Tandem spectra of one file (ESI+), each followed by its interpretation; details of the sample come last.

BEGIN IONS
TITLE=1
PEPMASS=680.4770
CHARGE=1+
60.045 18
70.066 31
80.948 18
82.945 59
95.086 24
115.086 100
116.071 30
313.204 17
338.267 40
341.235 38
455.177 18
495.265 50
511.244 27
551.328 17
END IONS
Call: Best ion formula, uncertain: C42H67NO4P+. Another ion of the same compound would help confirm this. Retention 553 s.

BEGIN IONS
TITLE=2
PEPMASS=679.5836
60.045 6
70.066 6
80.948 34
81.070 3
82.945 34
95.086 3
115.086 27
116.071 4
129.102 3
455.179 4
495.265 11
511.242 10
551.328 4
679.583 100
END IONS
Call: Small ions: 129.102 C6H13N2O+, 116.071 C5H10NO2+, 115.086 C5H11N2O+, 95.086 C7H11+, 81.070 C6H9+, 70.066 C4H8N+, 60.045 C2H6NO+. Retention 557 s.

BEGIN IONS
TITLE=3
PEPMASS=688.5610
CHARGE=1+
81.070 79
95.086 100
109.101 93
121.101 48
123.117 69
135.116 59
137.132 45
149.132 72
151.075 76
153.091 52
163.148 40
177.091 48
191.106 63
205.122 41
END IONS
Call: Ranked ion formulas (unconfirmed): C39H79NO6P+ 0.77. Under C39H79NO6P+: fragments: 205.122 C13H17O2+, 191.106 C12H15O2+, 177.091 C11H13O2+, 163.148 C12H19+, 153.091 C9H13O2+, 151.075 C9H11O2+, 149.132 C11H17+, 137.132 C10H17+, 135.116 C10H15+, 109.101 C8H13+, 95.086 C7H11+, 81.070 C6H9+. Retention 559 s.

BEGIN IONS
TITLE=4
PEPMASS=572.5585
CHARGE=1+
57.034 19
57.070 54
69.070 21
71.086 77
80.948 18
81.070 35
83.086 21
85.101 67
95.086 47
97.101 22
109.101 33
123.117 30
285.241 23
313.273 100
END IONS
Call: Likely formula C35H70O4 ([M+NH4]+, ion C35H74NO4+). Class: Glycerolipids. Retention 560 s.
Assigned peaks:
- 57.034 = C3H5O+
- 57.070 = C4H9+
- 69.070 = C5H9+
- 71.086 = C5H11+
- 81.070 = C6H9+
- 83.086 = C6H11+
- 85.101 = C6H13+
- 95.086 = C7H11+
- 97.101 = C7H13+
- 109.101 = C8H13+
- 285.241 = C17H33O3+
- 313.273 = C19H37O3+

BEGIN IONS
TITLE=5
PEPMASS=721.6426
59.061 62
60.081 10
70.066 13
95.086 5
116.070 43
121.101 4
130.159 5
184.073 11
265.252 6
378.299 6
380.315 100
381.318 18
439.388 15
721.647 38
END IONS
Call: Ranked ion formulas (unconfirmed): C44H85N2O5+ 0.79. Under C44H85N2O5+: main product ions: 439.388 C26H51N2O3+, 380.315 C23H42NO3+, 378.299 C23H40NO3+, 265.252 C18H33O+, 130.159 C8H20N+, 116.070 C5H10NO2+, 95.086 C7H11+, 70.066 C4H8N+, 60.081 C3H10N+, 59.061 C2H7N2+. Retention 560 s.

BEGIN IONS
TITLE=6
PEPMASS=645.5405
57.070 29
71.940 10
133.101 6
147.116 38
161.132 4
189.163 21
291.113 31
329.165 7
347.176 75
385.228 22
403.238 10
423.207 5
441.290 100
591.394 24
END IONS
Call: The ion is C39H74NaO5+. Another ion of the same compound would help confirm this. Retention 554 s.

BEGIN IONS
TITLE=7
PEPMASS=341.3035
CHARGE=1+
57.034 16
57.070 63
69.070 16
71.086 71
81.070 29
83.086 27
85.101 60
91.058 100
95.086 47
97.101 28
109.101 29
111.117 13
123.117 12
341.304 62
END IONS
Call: The ion is C21H41O3+. Class: Glycerolipids. May be an in-source fragment. Retention 555 s.
Assigned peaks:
- 57.034 = C3H5O+
- 57.070 = C4H9+
- 69.070 = C5H9+
- 71.086 = C5H11+
- 81.070 = C6H9+
- 83.086 = C6H11+
- 85.101 = C6H13+
- 95.086 = C7H11+
- 97.101 = C7H13+
- 109.101 = C8H13+
- 111.117 = C8H15+
- 341.304 = C21H41O3+ precursor

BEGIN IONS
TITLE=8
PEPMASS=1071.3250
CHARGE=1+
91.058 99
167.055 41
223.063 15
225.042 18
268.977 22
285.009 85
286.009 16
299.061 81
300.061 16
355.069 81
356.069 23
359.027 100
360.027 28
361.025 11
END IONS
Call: Likely siloxane background ion. Retention 537 s.

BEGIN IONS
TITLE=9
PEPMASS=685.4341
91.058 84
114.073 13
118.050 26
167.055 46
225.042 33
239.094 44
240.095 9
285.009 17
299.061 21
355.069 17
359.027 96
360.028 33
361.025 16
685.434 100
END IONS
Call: Likely siloxane background ion. A better scan would help confirm this. Retention 543 s.

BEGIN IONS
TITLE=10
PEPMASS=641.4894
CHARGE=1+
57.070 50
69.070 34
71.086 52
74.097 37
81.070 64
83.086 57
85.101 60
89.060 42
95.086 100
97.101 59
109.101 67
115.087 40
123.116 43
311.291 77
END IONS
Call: Small ions: 115.087 C5H11N2O+, 109.101 C8H13+, 97.101 C7H13+, 95.086 C7H11+, 89.060 C4H9O2+, 85.101 C6H13+, 83.086 C6H11+, 81.070 C6H9+, 74.097 C4H12N+, 71.086 C5H11+, 69.070 C5H9+, 57.070 C4H9+. Retention 550 s.

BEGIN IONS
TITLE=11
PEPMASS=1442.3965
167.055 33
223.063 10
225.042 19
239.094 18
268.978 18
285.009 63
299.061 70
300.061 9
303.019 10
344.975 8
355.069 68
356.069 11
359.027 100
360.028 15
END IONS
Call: Likely siloxane background ion. Retention 537 s.

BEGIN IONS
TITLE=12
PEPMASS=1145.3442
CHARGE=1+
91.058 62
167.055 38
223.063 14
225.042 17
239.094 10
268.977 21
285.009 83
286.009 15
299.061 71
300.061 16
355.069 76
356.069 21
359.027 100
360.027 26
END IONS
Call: Likely siloxane background ion. Retention 551 s.

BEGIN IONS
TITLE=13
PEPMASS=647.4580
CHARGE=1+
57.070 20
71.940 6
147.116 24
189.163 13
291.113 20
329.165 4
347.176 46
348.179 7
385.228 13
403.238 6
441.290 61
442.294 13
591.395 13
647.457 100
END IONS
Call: Tentatively Irgafos 168, CC(C)(C)c1ccc(OP(Oc2ccc(C(C)(C)C)cc2C(C)(C)C)Oc2ccc(C(C)(C)C)cc2C(C)(C)C)c(C(C)(C)C)c1 (C42H63O3P, [M+H]+). Class: Benzene and substituted derivatives. Retention 550 s.
Possible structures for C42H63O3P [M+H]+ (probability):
- Irgafos 168, CC(C)(C)c1ccc(OP(Oc2ccc(C(C)(C)C)cc2C(C)(C)C)Oc2ccc(C(C)(C)C)cc2C(C)(C)C)c(C(C)(C)C)c1, p=60%
- tris(3,5-ditert-butylphenyl) phosphite, CC(C)(C)c1cc(OP(Oc2cc(C(C)(C)C)cc(C(C)(C)C)c2)Oc2cc(C(C)(C)C)cc(C(C)(C)C)c2)cc(C(C)(C)C)c1, p=7%
- other, p=33%
Assigned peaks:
- 57.070 = C4H9+
- 147.116 = C11H15+
- 189.163 = C14H21+
- 291.113 = C16H20O3P+
- 347.176 = C20H28O3P+
- 403.238 = C24H36O3P+
- 591.395 = C38H56O3P+ (C4H8 lost)
- 647.457 = C42H64O3P+ precursor

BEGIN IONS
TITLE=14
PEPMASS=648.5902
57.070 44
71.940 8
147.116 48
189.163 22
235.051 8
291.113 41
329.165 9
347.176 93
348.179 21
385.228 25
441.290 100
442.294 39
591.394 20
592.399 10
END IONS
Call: Best ion formula, uncertain: C41H78NO4+. Another ion of the same compound would help confirm this. Retention 551 s.

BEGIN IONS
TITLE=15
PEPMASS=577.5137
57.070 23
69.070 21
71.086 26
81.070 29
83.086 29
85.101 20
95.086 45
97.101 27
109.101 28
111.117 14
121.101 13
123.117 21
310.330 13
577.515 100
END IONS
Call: Small ions: 111.117 C8H15+, 109.101 C8H13+, 97.101 C7H13+, 95.086 C7H11+, 85.101 C6H13+, 83.086 C6H11+, 81.070 C6H9+, 71.086 C5H11+, 69.070 C5H9+, 57.070 C4H9+. Retention 557 s.

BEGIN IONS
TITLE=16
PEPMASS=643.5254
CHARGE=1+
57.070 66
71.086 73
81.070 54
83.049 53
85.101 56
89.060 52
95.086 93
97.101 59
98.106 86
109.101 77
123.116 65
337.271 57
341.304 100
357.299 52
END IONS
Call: Best ion formula, uncertain: C39H72NaO5+. Retention 543 s.
Assigned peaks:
- 57.070 = C4H9+
- 71.086 = C5H11+
- 81.070 = C6H9+
- 83.049 = C5H7O+
- 85.101 = C6H13+
- 95.086 = C7H11+
- 97.101 = C7H13+
- 109.101 = C8H13+
- 337.271 = C19H38NaO3+
- 341.304 = C21H41O3+
- 357.299 = C21H41O4+

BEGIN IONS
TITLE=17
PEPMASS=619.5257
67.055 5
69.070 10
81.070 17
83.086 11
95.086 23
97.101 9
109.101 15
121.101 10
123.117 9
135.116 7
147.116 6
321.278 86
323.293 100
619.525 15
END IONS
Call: Likely formula C37H72O5 ([M+Na]+, ion C37H72NaO5+). A better scan would help confirm this. Retention 551 s.
Assigned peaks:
- 67.055 = C5H7+
- 69.070 = C5H9+
- 81.070 = C6H9+
- 83.086 = C6H11+
- 95.086 = C7H11+
- 97.101 = C7H13+
- 109.101 = C8H13+
- 135.116 = C10H15+
- 147.116 = C11H15+
- 321.278 = C21H37O2+
- 323.293 = C21H39O2+
- 619.525 = C37H72NaO5+ precursor

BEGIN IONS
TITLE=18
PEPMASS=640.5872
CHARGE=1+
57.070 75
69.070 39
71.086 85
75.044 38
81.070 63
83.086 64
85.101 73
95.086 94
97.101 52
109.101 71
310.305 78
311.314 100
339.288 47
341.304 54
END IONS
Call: The ion is C39H78NO5+. Class: Glycerolipids. Retention 552 s.
Assigned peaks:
- 57.070 = C4H9+
- 69.070 = C5H9+
- 71.086 = C5H11+
- 75.044 = C3H7O2+
- 81.070 = C6H9+
- 83.086 = C6H11+
- 85.101 = C6H13+
- 95.086 = C7H11+
- 97.101 = C7H13+
- 109.101 = C8H13+
- 339.288 = C21H39O3+
- 341.304 = C21H41O3+

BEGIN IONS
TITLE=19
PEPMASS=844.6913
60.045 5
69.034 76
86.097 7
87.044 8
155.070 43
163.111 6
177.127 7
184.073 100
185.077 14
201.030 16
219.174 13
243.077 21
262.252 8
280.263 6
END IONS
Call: Small ions: 87.044 C4H7O2+, 86.097 C5H12N+, 69.034 C4H5O+. Retention 543 s.

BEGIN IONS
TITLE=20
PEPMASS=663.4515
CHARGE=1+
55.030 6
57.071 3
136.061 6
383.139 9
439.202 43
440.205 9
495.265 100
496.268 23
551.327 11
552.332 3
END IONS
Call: [M+H]+ of C42H63O4P, probably Tris(2,4-di-tert-butylphenyl)phosphate, CC(C)(C)c1ccc(OP(=O)(Oc2ccc(C(C)(C)C)cc2C(C)(C)C)Oc2ccc(C(C)(C)C)cc2C(C)(C)C)c(C(C)(C)C)c1. Class: Organic phosphoric acids and derivatives. Retention 539 s.
Possible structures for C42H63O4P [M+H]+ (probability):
- Tris(2,4-di-tert-butylphenyl)phosphate, CC(C)(C)c1ccc(OP(=O)(Oc2ccc(C(C)(C)C)cc2C(C)(C)C)Oc2ccc(C(C)(C)C)cc2C(C)(C)C)c(C(C)(C)C)c1, p=81%
- other, p=19%
Assigned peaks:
- 383.139 = C22H24O4P+
- 439.202 = C26H32O4P+
- 495.265 = C30H40O4P+
- 551.327 = C34H48O4P+

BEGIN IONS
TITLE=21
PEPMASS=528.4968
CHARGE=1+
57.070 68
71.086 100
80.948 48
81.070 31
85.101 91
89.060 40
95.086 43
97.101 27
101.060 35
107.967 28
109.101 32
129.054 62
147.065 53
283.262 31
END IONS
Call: Best ion formula, uncertain: C32H66NO4+. Another ion of the same compound would help confirm this. Retention 553 s.
Assigned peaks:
- 57.070 = C4H9+
- 71.086 = C5H11+
- 81.070 = C6H9+
- 85.101 = C6H13+
- 95.086 = C7H11+
- 97.101 = C7H13+
- 101.060 = C5H9O2+
- 109.101 = C8H13+
- 129.054 = C6H9O3+
- 147.065 = C6H11O4+

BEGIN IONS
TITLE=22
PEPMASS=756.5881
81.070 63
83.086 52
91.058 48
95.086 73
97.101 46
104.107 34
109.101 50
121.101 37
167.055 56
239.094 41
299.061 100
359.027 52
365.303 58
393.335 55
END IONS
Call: Best ion formula, uncertain: C43H83NO7P+. Retention 538 s.
Assigned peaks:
- 81.070 = C6H9+
- 83.086 = C6H11+
- 95.086 = C7H11+
- 97.101 = C7H13+
- 104.107 = C5H14NO+
- 109.101 = C8H13+
- 239.094 = C15H13NO2+•
- 365.303 = C23H41O3+
- 393.335 = C25H45O3+

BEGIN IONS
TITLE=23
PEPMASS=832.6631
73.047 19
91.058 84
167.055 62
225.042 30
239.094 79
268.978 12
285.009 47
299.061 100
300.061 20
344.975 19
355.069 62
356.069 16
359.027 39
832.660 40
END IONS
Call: Likely siloxane background ion. Retention 545 s.

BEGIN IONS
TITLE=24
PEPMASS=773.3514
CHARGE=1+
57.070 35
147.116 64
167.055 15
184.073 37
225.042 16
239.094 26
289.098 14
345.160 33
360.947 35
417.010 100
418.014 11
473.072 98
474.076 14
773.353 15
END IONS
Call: Small ions: 147.116 C11H15+, 57.070 C4H9+. Retention 553 s.

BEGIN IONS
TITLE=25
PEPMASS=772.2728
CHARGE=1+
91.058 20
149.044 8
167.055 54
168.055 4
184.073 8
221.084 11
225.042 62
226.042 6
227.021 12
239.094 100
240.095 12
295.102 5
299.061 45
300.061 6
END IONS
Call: Likely siloxane background ion. Retention 550 s.

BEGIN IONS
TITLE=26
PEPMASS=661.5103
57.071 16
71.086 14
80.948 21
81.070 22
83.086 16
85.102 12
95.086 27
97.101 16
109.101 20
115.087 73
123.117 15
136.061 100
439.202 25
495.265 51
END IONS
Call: Small ions: 136.061 C5H6N5+, 115.087 C5H11N2O+, 109.101 C8H13+, 97.101 C7H13+, 95.086 C7H11+, 85.102 C6H13+, 83.086 C6H11+, 81.070 C6H9+, 71.086 C5H11+, 57.071 C4H9+. Retention 556 s.

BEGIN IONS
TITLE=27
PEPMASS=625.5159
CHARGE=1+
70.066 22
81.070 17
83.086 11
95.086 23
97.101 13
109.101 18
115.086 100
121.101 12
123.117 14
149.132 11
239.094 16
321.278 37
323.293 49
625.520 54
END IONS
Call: Small ions: 149.132 C11H17+, 115.086 C5H11N2O+, 109.101 C8H13+, 97.101 C7H13+, 95.086 C7H11+, 83.086 C6H11+, 81.070 C6H9+, 70.066 C4H8N+. Retention 549 s.

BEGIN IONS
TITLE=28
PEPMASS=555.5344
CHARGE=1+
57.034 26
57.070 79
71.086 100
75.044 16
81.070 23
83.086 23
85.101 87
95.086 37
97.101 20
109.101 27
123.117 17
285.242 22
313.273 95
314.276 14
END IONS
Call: Best ion formula, uncertain: C35H71O4+. Class: Glycerolipids. A better scan would help confirm this. Retention 559 s.
Assigned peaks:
- 57.034 = C3H5O+
- 57.070 = C4H9+
- 71.086 = C5H11+
- 75.044 = C3H7O2+
- 81.070 = C6H9+
- 83.086 = C6H11+
- 85.101 = C6H13+
- 95.086 = C7H11+
- 97.101 = C7H13+
- 109.101 = C8H13+
- 285.242 = C17H33O3+
- 313.273 = C19H37O3+

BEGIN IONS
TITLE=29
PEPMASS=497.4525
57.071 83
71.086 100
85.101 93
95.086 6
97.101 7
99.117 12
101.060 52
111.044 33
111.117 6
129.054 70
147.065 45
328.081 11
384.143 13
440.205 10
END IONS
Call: Ranked ion formulas (unconfirmed): C31H61O4+ 0.45. Small ions: 129.054 C6H9O3+, 111.117 C8H15+, 111.044 C6H7O2+, 101.060 C5H9O2+, 99.117 C7H15+, 97.101 C7H13+, 95.086 C7H11+, 85.101 C6H13+, 71.086 C5H11+, 57.071 C4H9+. Retention 556 s.

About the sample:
Species: Mus musculus
Instrument: Q Exactive Plus
Run details: material: cells; treatment: acetamiprid; strain: Neuro-2a
Project: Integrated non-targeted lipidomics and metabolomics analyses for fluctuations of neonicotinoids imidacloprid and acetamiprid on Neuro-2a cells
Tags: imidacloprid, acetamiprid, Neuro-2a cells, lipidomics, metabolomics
